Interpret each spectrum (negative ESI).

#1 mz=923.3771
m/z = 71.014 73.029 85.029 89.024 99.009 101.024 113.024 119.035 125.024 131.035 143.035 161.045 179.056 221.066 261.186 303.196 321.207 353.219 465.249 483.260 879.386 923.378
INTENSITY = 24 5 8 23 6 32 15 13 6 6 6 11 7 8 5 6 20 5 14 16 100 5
Precursor loses CO2 to 879.386. Small ions: 125.024 C6H5O3-, 113.024 C5H5O3-, 101.024 C4H5O3-, 99.009 C4H3O3-, 89.024 C3H5O3-, 85.029 C4H5O2-, 73.029 C3H5O2-, 71.014 C3H3O2-. Often a marker: 89.024 (lactate); isomers are possible. Collision energy 27.5.

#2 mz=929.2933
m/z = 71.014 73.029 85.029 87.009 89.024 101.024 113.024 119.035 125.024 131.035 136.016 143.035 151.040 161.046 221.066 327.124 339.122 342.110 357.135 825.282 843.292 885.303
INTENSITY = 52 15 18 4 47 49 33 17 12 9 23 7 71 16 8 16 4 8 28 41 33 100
Tentative composition C41H53O24-. Estimated probability 0.84. Collision energy 27.5.
Peak formulas, by exact mass: m/z 885.303 C40H53O22- loss of CO2; m/z 843.292 C38H51O21- loss of C3H2O3; m/z 825.282 C38H49O20-; m/z 357.135 C20H21O6-; m/z 327.124 C19H19O5-; m/z 221.066 C8H13O7-; m/z 161.046 C6H9O5-; m/z 151.040 C8H7O3-; m/z 143.035 C6H7O4-; m/z 136.016 C7H4O3-•; m/z 131.035 C5H7O4-; m/z 125.024 C6H5O3-; m/z 119.035 C4H7O4-; m/z 113.024 C5H5O3-; m/z 101.024 C4H5O3-; m/z 89.024 C3H5O3-; m/z 85.029 C4H5O2-; m/z 73.029 C3H5O2-; m/z 71.014 C3H3O2-
Candidates for C40H52O22 [M+HCOO]-, with the chance of each: 0.18 CC12COC(c3cc4c(c(OC5OC(COC6OC(CO)C(O)C(O)C6O)C(O)C(O)C5OC5OC(CO)C(O)C(O)C5O)c3)OCO4)C1(C)COC2c1ccc2c(c1)OCO2; 0.82 something else

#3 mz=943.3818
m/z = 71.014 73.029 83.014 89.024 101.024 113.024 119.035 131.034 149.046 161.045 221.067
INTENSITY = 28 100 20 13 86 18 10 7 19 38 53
Small ions: 113.024 C5H5O3-, 101.024 C4H5O3-, 89.024 C3H5O3-, 83.014 C4H3O2-, 73.029 C3H5O2-, 71.014 C3H3O2-. Often a marker: 113.024 (hexuronic acid or hexose fragment); isomers are possible. Collision energy 27.5.

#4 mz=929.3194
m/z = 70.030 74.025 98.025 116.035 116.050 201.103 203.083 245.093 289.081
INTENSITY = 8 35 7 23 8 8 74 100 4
Small ions: 116.050 C8H6N-, 116.035 C4H6NO3-, 98.025 C4H4NO2-, 74.025 C2H4NO2-, 70.030 C3H4NO-. Often a marker: 74.025 (glycinate); isomers are possible. Collision energy 27.5.

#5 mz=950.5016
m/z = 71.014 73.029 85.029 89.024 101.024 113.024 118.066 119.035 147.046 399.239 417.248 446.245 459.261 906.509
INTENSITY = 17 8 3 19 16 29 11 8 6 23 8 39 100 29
Small ions: 118.066 C8H8N-, 113.024 C5H5O3-, 101.024 C4H5O3-, 89.024 C3H5O3-, 73.029 C3H5O2-, 71.014 C3H3O2-. Often a marker: 113.024 (hexuronic acid or hexose fragment), 89.024 (lactate); isomers are possible. Collision energy 27.5.

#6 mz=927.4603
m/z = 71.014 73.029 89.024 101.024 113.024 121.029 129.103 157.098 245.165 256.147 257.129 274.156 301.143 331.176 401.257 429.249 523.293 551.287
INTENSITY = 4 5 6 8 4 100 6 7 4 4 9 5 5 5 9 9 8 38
Tentative composition C46H71O19-. Estimated probability 0.87. Collision energy 27.5.
Peak formulas, by exact mass: m/z 551.287 C29H43O10-; m/z 523.293 C28H43O9-; m/z 429.249 C22H37O8-; m/z 331.176 C16H27O7-; m/z 121.029 C7H5O2-; m/z 101.024 C4H5O3-; m/z 89.024 C3H5O3-; m/z 73.029 C3H5O2-; m/z 71.014 C3H3O2-

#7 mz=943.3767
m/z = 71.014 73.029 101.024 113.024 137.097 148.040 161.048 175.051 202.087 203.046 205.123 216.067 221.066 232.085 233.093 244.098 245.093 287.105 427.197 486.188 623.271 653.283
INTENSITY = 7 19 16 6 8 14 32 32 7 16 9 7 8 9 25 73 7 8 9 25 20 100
Small ions: 113.024 C5H5O3-, 101.024 C4H5O3-, 73.029 C3H5O2-, 71.014 C3H3O2-. Collision energy 27.5.

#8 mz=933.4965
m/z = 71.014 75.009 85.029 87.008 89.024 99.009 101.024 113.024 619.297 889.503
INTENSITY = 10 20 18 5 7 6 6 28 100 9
Small ions: 113.024 C5H5O3-, 101.024 C4H5O3-, 99.009 C4H3O3-, 89.024 C3H5O3-, 85.029 C4H5O2-, 75.009 C2H3O3-, 71.014 C3H3O2-. Often a marker: 113.024 (hexuronic acid or hexose fragment); isomers are possible. Collision energy 27.5.

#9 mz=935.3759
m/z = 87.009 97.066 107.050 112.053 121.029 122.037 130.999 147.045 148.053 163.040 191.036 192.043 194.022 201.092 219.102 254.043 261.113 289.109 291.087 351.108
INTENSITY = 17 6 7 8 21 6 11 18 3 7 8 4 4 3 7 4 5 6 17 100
Small ions: 121.029 C7H5O2-, 107.050 C7H7O-, 87.009 C3H3O3-. Collision energy 27.5.

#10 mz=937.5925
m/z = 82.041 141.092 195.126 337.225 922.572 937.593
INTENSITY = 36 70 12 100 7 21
Small ions: 141.092 C8H13O2-, 82.041 C3H4N3-. Collision energy 27.5.

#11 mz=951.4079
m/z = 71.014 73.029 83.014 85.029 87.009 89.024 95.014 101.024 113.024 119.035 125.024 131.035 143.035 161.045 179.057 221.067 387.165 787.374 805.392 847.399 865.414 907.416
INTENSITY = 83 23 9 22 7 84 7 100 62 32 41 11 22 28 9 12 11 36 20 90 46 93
Tentative composition C43H67O23-. Estimated probability 0.82. Collision energy 27.5.
Peak formulas, by exact mass: m/z 847.399 C40H63O19-; m/z 221.067 C8H13O7-; m/z 179.057 C6H11O6-; m/z 161.045 C6H9O5-; m/z 143.035 C6H7O4-; m/z 131.035 C5H7O4-; m/z 125.024 C6H5O3-; m/z 119.035 C4H7O4-; m/z 113.024 C5H5O3-; m/z 101.024 C4H5O3-; m/z 95.014 C5H3O2-; m/z 89.024 C3H5O3-; m/z 87.009 C3H3O3-; m/z 85.029 C4H5O2-; m/z 83.014 C4H3O2-; m/z 73.029 C3H5O2-; m/z 71.014 C3H3O2-

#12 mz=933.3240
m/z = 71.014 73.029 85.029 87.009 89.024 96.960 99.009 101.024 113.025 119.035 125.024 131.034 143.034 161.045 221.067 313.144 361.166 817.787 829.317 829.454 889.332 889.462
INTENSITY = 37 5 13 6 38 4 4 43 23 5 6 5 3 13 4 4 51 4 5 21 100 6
Tentative composition C41H57O24-. Estimated probability 0.51. Collision energy 27.5.
Peak formulas, by exact mass: m/z 829.317 C38H53O20-; m/z 361.166 C20H25O6-; m/z 313.144 C19H21O4-; m/z 161.045 C6H9O5-; m/z 131.034 C5H7O4-; m/z 125.024 C6H5O3-; m/z 119.035 C4H7O4-; m/z 113.025 C5H5O3-; m/z 101.024 C4H5O3-; m/z 89.024 C3H5O3-; m/z 87.009 C3H3O3-; m/z 85.029 C4H5O2-; m/z 73.029 C3H5O2-; m/z 71.014 C3H3O2-

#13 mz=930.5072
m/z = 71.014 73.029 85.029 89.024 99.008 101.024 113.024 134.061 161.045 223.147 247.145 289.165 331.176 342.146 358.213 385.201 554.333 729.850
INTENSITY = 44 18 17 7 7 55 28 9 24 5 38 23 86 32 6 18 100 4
Tentative composition C46H76NO18-. Estimated probability 0.81. Collision energy 27.5.
Peak formulas, by exact mass: m/z 554.333 C29H48NO9-; m/z 331.176 C16H27O7-; m/z 161.045 C6H9O5-; m/z 134.061 C8H8NO-; m/z 113.024 C5H5O3-; m/z 101.024 C4H5O3-; m/z 99.008 C4H3O3-; m/z 89.024 C3H5O3-; m/z 85.029 C4H5O2-; m/z 73.029 C3H5O2-; m/z 71.014 C3H3O2-

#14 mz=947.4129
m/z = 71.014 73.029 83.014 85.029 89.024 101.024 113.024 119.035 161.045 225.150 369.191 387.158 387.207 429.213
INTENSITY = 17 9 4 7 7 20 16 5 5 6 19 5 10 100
Tentative composition C44H67O22-. Estimated probability 0.81. Collision energy 27.5.
Peak formulas, by exact mass: m/z 429.213 C21H33O9-; m/z 369.191 C19H29O7-; m/z 225.150 C13H21O3-; m/z 161.045 C6H9O5-; m/z 119.035 C4H7O4-; m/z 113.024 C5H5O3-; m/z 101.024 C4H5O3-; m/z 89.024 C3H5O3-; m/z 85.029 C4H5O2-; m/z 73.029 C3H5O2-; m/z 71.014 C3H3O2-

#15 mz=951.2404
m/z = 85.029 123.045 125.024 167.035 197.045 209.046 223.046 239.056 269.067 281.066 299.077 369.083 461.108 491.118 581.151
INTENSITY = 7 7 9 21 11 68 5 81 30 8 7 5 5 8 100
Small ions: 123.045 C7H7O2-, 85.029 C4H5O2-. Collision energy 27.5.

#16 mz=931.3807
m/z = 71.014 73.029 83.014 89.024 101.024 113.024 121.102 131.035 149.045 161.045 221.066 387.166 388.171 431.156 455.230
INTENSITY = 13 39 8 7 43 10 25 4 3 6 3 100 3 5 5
Small ions: 121.102 C9H13-, 113.024 C5H5O3-, 101.024 C4H5O3-, 89.024 C3H5O3-, 83.014 C4H3O2-, 73.029 C3H5O2-, 71.014 C3H3O2-. Collision energy 27.5.

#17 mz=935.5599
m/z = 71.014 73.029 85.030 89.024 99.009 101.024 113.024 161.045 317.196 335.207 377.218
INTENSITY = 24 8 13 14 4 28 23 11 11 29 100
Small ions: 113.024 C5H5O3-, 101.024 C4H5O3-, 89.024 C3H5O3-, 85.030 C4H5O2-, 73.029 C3H5O2-, 71.014 C3H3O2-. Often a marker: 113.024 (hexuronic acid or hexose fragment); isomers are possible. Collision energy 27.5.

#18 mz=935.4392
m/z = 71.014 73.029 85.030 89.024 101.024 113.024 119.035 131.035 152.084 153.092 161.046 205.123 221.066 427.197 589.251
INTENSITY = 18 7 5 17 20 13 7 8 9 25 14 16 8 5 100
Small ions: 131.035 C5H7O4-, 113.024 C5H5O3-, 101.024 C4H5O3-, 89.024 C3H5O3-, 73.029 C3H5O2-, 71.014 C3H3O2-. Often a marker: 89.024 (lactate); isomers are possible. Collision energy 27.5.

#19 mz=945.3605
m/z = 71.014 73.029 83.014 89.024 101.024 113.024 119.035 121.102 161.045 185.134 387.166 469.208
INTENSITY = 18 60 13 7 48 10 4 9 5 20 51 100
Small ions: 121.102 C9H13-, 113.024 C5H5O3-, 101.024 C4H5O3-, 89.024 C3H5O3-, 83.014 C4H3O2-, 73.029 C3H5O2-, 71.014 C3H3O2-. Collision energy 27.5.

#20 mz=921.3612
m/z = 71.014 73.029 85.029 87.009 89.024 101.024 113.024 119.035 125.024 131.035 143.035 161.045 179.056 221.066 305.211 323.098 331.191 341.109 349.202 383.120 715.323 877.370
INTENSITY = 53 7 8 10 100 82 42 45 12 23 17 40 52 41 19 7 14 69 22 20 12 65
Tentative composition C41H61O23-. Estimated probability 0.60. Collision energy 27.5.
Peak formulas, by exact mass: m/z 877.370 C40H61O21- loss of CO2; m/z 383.120 C14H23O12-; m/z 349.202 C20H29O5-; m/z 341.109 C12H21O11-; m/z 331.191 C20H27O4-; m/z 323.098 C12H19O10-; m/z 221.066 C8H13O7-; m/z 179.056 C6H11O6-; m/z 161.045 C6H9O5-; m/z 143.035 C6H7O4-; m/z 131.035 C5H7O4-; m/z 125.024 C6H5O3-; m/z 119.035 C4H7O4-; m/z 113.024 C5H5O3-; m/z 101.024 C4H5O3-; m/z 89.024 C3H5O3-; m/z 87.009 C3H3O3-; m/z 85.029 C4H5O2-; m/z 73.029 C3H5O2-; m/z 71.014 C3H3O2-

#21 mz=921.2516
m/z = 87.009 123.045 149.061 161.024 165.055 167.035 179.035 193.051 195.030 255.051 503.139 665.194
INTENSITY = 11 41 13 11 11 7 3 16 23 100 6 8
Small ions: 123.045 C7H7O2-, 87.009 C3H3O3-. Collision energy 27.5.

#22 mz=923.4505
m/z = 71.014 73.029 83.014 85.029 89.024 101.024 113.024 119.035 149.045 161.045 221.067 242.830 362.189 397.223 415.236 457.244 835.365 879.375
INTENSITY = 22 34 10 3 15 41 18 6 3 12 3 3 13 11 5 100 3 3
Tentative composition C43H71O21-. Estimated probability 0.67. Collision energy 27.5.
Peak formulas, by exact mass: m/z 457.244 C23H37O9-; m/z 415.236 C21H35O8-; m/z 397.223 C21H33O7-; m/z 362.189 C24H26O3-•; m/z 161.045 C6H9O5-; m/z 119.035 C4H7O4-; m/z 113.024 C5H5O3-; m/z 101.024 C4H5O3-; m/z 89.024 C3H5O3-; m/z 83.014 C4H3O2-; m/z 73.029 C3H5O2-; m/z 71.014 C3H3O2-

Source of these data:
Organism listed for the study: Selaginella moellendorffii
Instrument: Q Exactive
Title: Reference metabolome of Selaginella moellendorffii, several tissues, redundant spectra removed
